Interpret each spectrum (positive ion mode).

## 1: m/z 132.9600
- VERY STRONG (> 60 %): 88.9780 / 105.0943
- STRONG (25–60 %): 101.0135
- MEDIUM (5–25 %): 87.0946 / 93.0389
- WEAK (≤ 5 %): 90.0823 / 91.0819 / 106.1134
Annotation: Likely inorganic or metal-containing ion. A better scan would help confirm this. Estimated probability 0.78. Eluted at 663 s.

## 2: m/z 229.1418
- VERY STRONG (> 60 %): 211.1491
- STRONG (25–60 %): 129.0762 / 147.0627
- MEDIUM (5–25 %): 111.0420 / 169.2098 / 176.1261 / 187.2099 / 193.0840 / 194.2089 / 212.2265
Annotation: Tentative composition C12H21O4+. A better scan would help confirm this. Some main peaks are unassigned, so the spectrum may be mixed. Eluted at 663 s.

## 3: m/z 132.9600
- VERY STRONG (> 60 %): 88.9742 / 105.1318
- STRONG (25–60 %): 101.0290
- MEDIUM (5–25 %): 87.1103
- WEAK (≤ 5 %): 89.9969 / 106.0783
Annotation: Likely inorganic or metal-containing ion. A better scan would help confirm this. Estimated probability 0.78. Eluted at 664 s.

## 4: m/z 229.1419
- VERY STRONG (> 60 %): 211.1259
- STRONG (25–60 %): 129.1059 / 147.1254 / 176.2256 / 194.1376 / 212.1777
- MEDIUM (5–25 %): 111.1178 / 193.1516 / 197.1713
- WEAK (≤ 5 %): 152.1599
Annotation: Tentative composition C12H21O4+. A better scan would help confirm this. Some main peaks are unassigned, so the spectrum may be mixed. Eluted at 664 s.

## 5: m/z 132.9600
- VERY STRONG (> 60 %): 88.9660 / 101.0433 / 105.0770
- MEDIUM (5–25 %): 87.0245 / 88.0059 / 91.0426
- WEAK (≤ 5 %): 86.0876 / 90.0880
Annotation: Likely inorganic or metal-containing ion. A better scan would help confirm this. Estimated probability 0.78. Eluted at 664 s.

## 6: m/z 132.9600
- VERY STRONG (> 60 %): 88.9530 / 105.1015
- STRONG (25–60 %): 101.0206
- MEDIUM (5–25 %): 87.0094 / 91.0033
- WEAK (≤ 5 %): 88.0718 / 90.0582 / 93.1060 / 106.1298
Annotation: Likely inorganic or metal-containing ion. A better scan would help confirm this. Estimated probability 0.78. Eluted at 665 s.

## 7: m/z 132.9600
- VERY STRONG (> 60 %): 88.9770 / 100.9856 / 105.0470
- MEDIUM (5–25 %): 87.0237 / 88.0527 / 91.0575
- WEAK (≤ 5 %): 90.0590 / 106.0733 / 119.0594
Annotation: Likely inorganic or metal-containing ion. A better scan would help confirm this. Estimated probability 0.78. Eluted at 667 s.

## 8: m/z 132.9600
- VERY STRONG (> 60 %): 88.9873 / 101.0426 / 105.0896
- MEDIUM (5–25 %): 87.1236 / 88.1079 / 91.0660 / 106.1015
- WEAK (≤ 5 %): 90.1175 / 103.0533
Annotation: Likely inorganic or metal-containing ion. A better scan would help confirm this. Estimated probability 0.78. Eluted at 668 s.

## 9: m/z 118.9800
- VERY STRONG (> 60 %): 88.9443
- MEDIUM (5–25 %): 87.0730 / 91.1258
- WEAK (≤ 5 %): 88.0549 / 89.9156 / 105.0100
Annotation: Likely inorganic or metal-containing ion. A better scan would help confirm this. Estimated probability 0.78. Eluted at 668 s.

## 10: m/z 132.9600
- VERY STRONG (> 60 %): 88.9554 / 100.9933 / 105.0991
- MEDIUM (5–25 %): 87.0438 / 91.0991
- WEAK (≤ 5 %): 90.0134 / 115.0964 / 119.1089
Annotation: Likely inorganic or metal-containing ion. A better scan would help confirm this. Estimated probability 0.78. Eluted at 670 s.

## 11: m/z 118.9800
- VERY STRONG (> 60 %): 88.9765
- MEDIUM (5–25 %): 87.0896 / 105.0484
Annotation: Likely inorganic or metal-containing ion. A better scan would help confirm this. Estimated probability 0.78. Eluted at 670 s.

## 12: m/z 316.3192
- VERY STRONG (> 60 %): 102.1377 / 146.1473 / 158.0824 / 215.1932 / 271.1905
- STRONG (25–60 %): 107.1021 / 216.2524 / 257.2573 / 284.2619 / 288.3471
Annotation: Tentative composition C19H42NO2+. A better scan would help confirm this. Some main peaks are unassigned, so the spectrum may be mixed. Eluted at 671 s.

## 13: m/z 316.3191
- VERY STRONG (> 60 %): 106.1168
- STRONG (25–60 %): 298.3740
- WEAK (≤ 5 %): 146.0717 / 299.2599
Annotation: Tentative composition C19H42NO2+. A better scan would help confirm this. Some main peaks are unassigned, so the spectrum may be mixed. Eluted at 672 s.

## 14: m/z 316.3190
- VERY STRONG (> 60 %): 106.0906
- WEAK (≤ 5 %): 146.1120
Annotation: Tentative composition C19H42NO2+. A better scan would help confirm this. Some main peaks are unassigned, so the spectrum may be mixed. Eluted at 673 s.

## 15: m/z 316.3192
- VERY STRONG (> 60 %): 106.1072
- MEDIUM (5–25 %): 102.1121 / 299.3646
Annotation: Tentative composition C19H42NO2+. A better scan would help confirm this. Some main peaks are unassigned, so the spectrum may be mixed. Eluted at 674 s.

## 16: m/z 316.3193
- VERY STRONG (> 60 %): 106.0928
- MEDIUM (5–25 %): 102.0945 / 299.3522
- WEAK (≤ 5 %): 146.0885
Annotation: Tentative composition C19H42NO2+. A better scan would help confirm this. Some main peaks are unassigned, so the spectrum may be mixed. Eluted at 675 s.

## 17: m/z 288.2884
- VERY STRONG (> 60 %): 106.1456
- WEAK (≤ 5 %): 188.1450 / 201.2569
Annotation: Tentative composition C17H38NO2+. A better scan would help confirm this. Some main peaks are unassigned, so the spectrum may be mixed. Eluted at 675 s.

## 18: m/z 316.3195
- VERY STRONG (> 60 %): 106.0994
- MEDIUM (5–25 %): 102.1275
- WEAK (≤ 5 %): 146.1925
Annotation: Tentative composition C19H42NO2+. A better scan would help confirm this. Some main peaks are unassigned, so the spectrum may be mixed. Eluted at 675 s.

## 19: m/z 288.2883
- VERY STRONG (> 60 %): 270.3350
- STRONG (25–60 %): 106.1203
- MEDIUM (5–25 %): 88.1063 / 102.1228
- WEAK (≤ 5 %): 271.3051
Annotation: Tentative composition C17H38NO2+. A better scan would help confirm this. Some main peaks are unassigned, so the spectrum may be mixed. Eluted at 676 s.

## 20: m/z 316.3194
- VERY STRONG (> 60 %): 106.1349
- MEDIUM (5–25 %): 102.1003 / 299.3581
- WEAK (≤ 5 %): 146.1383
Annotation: Tentative composition C19H42NO2+. A better scan would help confirm this. Some main peaks are unassigned, so the spectrum may be mixed. Eluted at 676 s.

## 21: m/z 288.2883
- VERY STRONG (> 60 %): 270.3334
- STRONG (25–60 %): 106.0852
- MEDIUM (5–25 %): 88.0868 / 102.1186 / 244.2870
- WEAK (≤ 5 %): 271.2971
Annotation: Tentative composition C17H38NO2+. A better scan would help confirm this. Some main peaks are unassigned, so the spectrum may be mixed. Eluted at 677 s.

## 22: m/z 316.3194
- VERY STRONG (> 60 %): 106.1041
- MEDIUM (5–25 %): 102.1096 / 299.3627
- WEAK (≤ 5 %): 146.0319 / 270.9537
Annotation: Tentative composition C19H42NO2+. A better scan would help confirm this. Some main peaks are unassigned, so the spectrum may be mixed. Eluted at 677 s.

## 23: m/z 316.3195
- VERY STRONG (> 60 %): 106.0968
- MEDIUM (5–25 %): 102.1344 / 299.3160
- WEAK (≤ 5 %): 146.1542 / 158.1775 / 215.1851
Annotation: Tentative composition C19H42NO2+. A better scan would help confirm this. Some main peaks are unassigned, so the spectrum may be mixed. Eluted at 678 s.

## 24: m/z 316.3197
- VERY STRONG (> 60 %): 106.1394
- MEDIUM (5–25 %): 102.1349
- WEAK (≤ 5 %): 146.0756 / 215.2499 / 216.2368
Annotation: Tentative composition C19H42NO2+. A better scan would help confirm this. Some main peaks are unassigned, so the spectrum may be mixed. Eluted at 679 s.

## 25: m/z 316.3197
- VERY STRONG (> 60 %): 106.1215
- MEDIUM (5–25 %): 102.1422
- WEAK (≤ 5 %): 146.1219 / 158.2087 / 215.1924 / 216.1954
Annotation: Tentative composition C19H42NO2+. A better scan would help confirm this. Some main peaks are unassigned, so the spectrum may be mixed. Eluted at 680 s.

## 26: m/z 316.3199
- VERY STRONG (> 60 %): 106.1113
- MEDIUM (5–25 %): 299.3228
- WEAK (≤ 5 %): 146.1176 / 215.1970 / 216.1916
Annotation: Tentative composition C19H42NO2+. A better scan would help confirm this. Some main peaks are unassigned, so the spectrum may be mixed. Eluted at 681 s.

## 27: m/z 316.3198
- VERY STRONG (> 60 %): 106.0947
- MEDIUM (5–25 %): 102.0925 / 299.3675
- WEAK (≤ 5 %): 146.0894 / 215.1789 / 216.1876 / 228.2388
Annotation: Tentative composition C19H42NO2+. A better scan would help confirm this. Some main peaks are unassigned, so the spectrum may be mixed. Eluted at 681 s.

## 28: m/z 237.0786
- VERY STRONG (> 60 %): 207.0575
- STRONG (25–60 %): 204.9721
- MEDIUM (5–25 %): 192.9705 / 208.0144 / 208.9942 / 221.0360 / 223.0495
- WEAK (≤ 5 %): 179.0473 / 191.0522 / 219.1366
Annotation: Likely siloxane background ion. A better scan would help confirm this. Estimated probability 0.93. Eluted at 682 s.

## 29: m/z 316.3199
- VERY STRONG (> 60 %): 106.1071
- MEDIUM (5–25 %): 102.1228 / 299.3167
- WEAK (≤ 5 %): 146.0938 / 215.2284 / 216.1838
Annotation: Tentative composition C19H42NO2+. A better scan would help confirm this. Some main peaks are unassigned, so the spectrum may be mixed. Eluted at 682 s.

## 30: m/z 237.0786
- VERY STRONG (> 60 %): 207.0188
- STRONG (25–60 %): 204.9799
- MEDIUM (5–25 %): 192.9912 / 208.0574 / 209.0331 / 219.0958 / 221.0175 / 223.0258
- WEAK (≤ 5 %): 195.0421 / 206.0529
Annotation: Likely siloxane background ion. A better scan would help confirm this. Estimated probability 0.93. Eluted at 683 s.

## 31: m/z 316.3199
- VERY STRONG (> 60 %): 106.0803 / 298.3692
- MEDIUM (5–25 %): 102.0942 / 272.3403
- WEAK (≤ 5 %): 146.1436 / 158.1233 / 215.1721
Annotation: Tentative composition C19H42NO2+. A better scan would help confirm this. Some main peaks are unassigned, so the spectrum may be mixed. Eluted at 683 s.

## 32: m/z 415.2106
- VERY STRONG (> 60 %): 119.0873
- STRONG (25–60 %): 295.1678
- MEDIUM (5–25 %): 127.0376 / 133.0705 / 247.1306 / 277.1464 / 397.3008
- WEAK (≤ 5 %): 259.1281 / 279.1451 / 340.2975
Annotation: Tentative composition C24H31O6+. A better scan would help confirm this. Some main peaks are unassigned, so the spectrum may be mixed. Eluted at 683 s.

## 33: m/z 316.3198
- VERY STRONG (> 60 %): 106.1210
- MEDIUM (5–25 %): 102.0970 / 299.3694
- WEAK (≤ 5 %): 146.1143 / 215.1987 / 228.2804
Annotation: Tentative composition C19H42NO2+. A better scan would help confirm this. Some main peaks are unassigned, so the spectrum may be mixed. Eluted at 684 s.

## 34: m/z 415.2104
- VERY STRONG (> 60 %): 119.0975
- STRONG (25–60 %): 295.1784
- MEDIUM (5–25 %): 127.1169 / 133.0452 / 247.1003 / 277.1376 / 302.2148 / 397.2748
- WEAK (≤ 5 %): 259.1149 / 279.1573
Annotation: Tentative composition C22H32NaO6+. A better scan would help confirm this. Some main peaks are unassigned, so the spectrum may be mixed. Eluted at 684 s.

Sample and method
Organism: Homo sapiens
Instrument: LTQ Orbitrap Velos (Thermo Scientific)
Sample: material: maternal plasma
Study: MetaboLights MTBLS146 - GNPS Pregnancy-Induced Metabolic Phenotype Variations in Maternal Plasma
